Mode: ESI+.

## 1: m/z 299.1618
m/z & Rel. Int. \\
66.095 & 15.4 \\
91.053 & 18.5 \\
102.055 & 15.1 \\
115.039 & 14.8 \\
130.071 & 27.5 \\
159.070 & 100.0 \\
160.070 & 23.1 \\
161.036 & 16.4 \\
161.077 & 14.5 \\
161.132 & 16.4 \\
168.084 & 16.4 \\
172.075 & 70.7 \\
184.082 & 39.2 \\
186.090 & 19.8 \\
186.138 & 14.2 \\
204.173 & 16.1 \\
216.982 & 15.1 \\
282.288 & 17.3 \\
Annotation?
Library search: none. No formula scored well. Fragments with one fitting formula: 102.055 C4H8NO2+. Retention time: 7.1 min.

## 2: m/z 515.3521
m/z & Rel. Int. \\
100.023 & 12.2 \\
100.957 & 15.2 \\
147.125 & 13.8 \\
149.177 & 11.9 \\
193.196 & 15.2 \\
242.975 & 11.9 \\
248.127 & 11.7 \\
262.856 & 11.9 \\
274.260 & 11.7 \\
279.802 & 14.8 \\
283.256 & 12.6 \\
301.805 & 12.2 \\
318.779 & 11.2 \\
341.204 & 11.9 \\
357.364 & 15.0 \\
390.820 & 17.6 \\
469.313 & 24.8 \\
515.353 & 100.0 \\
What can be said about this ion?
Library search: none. No formula scored well. Neutral losses: C2H6O to 469.313. Fragments with one fitting formula: 147.125 C5H15N4O+. Retention time: 11.2 min.

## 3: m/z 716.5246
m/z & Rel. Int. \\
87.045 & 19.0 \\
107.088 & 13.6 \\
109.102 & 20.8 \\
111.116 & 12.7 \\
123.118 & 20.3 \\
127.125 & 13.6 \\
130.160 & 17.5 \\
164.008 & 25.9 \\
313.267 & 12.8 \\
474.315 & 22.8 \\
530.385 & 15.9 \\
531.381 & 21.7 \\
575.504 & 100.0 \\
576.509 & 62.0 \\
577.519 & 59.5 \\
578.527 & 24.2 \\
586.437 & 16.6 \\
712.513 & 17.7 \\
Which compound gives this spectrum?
Tentative composition C39H75NO8P+. Estimated probability 0.81. Retention time: 11.7 min.
Fragment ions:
577.519 C37H69O4+
576.509 C33H71NO4P+
575.504 C37H67O4+
531.381 C29H56O6P+
530.385 C25H57NO8P+
474.315 C21H49NO8P+
130.160 C8H20N+
111.116 C8H15+
109.102 C8H13+
87.045 C4H7O2+

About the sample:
Source given for the study: Homo sapiens
Instrument: maXis
Preparation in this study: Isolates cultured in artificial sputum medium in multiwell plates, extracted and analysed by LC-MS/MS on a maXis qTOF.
Material: culture
Medium: artificial sputum medium
Dataset: CF Strains ASM Media
Keywords: Cystic Fibrosis, isolates, pathogen
